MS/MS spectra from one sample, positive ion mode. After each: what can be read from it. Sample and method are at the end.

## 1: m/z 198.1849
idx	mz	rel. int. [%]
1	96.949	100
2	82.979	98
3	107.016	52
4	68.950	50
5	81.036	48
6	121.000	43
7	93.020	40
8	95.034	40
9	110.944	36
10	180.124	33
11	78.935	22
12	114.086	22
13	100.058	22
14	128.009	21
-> Best ion formula, uncertain: C12H24NO+. Some main peaks are unassigned, so the spectrum may be mixed. Elutes at 7.0 min. Collision energy 35.

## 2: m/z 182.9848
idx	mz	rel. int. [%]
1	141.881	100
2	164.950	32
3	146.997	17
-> Likely inorganic or metal-containing ion. Confidence 0.65. The spectrum may be mixed. Elutes at 6.4 min. Collision energy 35.

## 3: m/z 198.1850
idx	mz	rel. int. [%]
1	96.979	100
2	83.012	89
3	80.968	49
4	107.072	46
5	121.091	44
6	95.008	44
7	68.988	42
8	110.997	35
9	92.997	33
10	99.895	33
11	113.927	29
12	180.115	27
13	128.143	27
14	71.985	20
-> Best ion formula, uncertain: C12H24NO+. Some main peaks are unassigned, so the spectrum may be mixed. Elutes at 7.5 min. Collision energy 35.

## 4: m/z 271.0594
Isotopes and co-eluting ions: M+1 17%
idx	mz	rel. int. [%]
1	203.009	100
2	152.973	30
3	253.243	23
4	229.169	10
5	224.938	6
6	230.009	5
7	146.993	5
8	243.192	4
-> Best ion formula, uncertain: C15H11O5+. A better scan would help confirm this. Some main peaks are unassigned, so the spectrum may be mixed. Elutes at 6.3 min. Collision energy 35.

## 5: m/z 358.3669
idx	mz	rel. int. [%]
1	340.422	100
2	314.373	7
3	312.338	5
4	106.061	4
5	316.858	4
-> Best ion formula, uncertain: C22H48NO2+. Some main peaks are unassigned, so the spectrum may be mixed. Elutes at 7.5 min. Collision energy 35.

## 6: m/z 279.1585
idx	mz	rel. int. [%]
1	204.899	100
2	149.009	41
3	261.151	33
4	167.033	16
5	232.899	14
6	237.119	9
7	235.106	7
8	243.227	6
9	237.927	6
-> Best ion formula, uncertain: C16H23O4+. Some main peaks are unassigned, so the spectrum may be mixed. Elutes at 7.7 min. Collision energy 35.

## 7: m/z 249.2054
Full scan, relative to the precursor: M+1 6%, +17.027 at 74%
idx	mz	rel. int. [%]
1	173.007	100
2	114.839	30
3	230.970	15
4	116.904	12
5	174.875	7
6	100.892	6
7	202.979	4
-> Likely inorganic or metal-containing ion. A better scan would help confirm this. Confidence 0.78. Elutes at 8.0 min. Collision energy 35.

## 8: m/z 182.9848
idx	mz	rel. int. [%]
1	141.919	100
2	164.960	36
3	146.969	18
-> Likely inorganic or metal-containing ion. Confidence 0.65. The spectrum may be mixed. Elutes at 7.5 min. Collision energy 35.

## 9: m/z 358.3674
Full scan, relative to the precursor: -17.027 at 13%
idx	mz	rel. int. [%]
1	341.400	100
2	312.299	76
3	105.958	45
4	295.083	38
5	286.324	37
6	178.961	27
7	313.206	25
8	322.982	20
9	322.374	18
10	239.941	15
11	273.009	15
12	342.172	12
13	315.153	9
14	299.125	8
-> Best ion formula, uncertain: C22H48NO2+. A better scan would help confirm this. Some main peaks are unassigned, so the spectrum may be mixed. Elutes at 6.9 min. Collision energy 35.

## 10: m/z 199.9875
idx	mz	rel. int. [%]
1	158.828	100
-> Likely inorganic or metal-containing ion. A better scan would help confirm this. Confidence 0.78. Elutes at 7.3 min. Collision energy 35.

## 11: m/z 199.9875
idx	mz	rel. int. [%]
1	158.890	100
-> Likely inorganic or metal-containing ion. Confidence 0.80. Elutes at 7.9 min. Collision energy 35.

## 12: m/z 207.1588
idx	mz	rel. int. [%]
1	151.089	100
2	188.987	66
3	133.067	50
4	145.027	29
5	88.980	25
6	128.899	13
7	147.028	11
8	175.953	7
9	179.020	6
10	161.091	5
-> Best ion formula, uncertain: C10H23O4+. A better scan would help confirm this. Some main peaks are unassigned, so the spectrum may be mixed. The spectrum may be mixed. Elutes at 6.5 min. Collision energy 35.

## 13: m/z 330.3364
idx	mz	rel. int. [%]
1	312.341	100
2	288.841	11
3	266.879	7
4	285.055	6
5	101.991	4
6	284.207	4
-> Best ion formula, uncertain: C20H44NO2+. Some main peaks are unassigned, so the spectrum may be mixed. The spectrum may be mixed. Elutes at 6.6 min. Collision energy 35.

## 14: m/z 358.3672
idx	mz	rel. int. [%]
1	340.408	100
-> Best ion formula, uncertain: C22H48NO2+. Some main peaks are unassigned, so the spectrum may be mixed. Elutes at 8.0 min. Collision energy 35.

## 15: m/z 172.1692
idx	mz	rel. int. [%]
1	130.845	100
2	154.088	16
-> Best ion formula, uncertain: C10H22NO+. A better scan would help confirm this. Some main peaks are unassigned, so the spectrum may be mixed. Elutes at 6.3 min. Collision energy 35.

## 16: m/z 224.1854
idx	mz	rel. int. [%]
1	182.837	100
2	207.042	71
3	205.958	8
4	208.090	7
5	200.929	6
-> Best ion formula, uncertain: C10H26NO4+. This ion alone may not settle the call. Some main peaks are unassigned, so the spectrum may be mixed. The spectrum may be mixed. Elutes at 6.6 min. Collision energy 35.

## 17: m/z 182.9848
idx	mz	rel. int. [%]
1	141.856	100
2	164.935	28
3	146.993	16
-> Likely inorganic or metal-containing ion. Confidence 0.65. The spectrum may be mixed. Elutes at 8.1 min. Collision energy 35.

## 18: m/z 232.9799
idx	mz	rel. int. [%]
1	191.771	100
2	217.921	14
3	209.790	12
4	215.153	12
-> Likely inorganic or metal-containing ion. Confidence 0.65. Elutes at 7.8 min. Collision energy 35.

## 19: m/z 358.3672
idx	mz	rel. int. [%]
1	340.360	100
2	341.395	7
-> Best ion formula, uncertain: C22H48NO2+. Elutes at 8.6 min. Collision energy 35.

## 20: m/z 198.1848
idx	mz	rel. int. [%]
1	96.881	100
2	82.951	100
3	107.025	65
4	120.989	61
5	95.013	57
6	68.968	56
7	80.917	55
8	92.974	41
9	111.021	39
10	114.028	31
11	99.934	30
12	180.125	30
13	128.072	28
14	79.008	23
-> Best ion formula, uncertain: C12H24NO+. Some main peaks are unassigned, so the spectrum may be mixed. The spectrum may be mixed. Elutes at 6.4 min. Collision energy 35.

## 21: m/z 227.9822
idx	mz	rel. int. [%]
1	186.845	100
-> Likely inorganic or metal-containing ion. A better scan would help confirm this. Confidence 0.78. Elutes at 6.8 min. Collision energy 35.

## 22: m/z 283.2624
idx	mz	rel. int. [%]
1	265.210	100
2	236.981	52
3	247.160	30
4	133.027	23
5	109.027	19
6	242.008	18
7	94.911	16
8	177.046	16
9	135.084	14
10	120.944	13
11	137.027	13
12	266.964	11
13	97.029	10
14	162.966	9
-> Ion formula C18H35O2+; adduct and structure open. A better scan would help confirm this. Some main peaks are unassigned, so the spectrum may be mixed. Elutes at 6.7 min. Collision energy 35.

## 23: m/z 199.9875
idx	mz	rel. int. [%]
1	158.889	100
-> Likely inorganic or metal-containing ion. A better scan would help confirm this. Confidence 0.78. Elutes at 6.8 min. Collision energy 35.

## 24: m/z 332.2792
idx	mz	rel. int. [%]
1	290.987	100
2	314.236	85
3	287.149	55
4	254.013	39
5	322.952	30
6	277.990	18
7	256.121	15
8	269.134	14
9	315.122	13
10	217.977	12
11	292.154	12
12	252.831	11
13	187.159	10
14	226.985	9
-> Best ion formula, uncertain: C18H38NO4+. Some main peaks are unassigned, so the spectrum may be mixed. Elutes at 6.5 min. Collision energy 35.

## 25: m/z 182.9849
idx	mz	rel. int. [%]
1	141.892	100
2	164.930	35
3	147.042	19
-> Likely inorganic or metal-containing ion. A better scan would help confirm this. Confidence 0.78. The spectrum may be mixed. Elutes at 7.0 min. Collision energy 35.

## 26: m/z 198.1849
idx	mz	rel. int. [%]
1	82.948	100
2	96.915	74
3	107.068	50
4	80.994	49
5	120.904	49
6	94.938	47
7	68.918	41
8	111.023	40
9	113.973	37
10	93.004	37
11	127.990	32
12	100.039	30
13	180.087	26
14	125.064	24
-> Best ion formula, uncertain: C12H24NO+. Some main peaks are unassigned, so the spectrum may be mixed. Elutes at 8.1 min. Collision energy 35.

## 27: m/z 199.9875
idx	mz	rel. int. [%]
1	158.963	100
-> Likely inorganic or metal-containing ion. Confidence 0.80. Elutes at 8.5 min. Collision energy 35.

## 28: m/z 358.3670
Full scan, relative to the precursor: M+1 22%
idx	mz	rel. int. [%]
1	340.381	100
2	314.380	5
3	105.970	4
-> Best ion formula, uncertain: C22H48NO2+. Some main peaks are unassigned, so the spectrum may be mixed. Elutes at 6.3 min. Collision energy 35.

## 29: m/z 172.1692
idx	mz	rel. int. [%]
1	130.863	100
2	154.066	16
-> Best ion formula, uncertain: C10H22NO+. Some main peaks are unassigned, so the spectrum may be mixed. The spectrum may be mixed. Elutes at 6.8 min. Collision energy 35.

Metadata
Listed for the study as a whole: Petroselinum crispum, blank sample
Instrument: LTQ-FT (Thermo Fisher Scientific)
Sample metadata: cultivar: Paramount; tissue: shoot; organism: Petroselinum crispum
Study: LC-MS analysis of parsley
Repository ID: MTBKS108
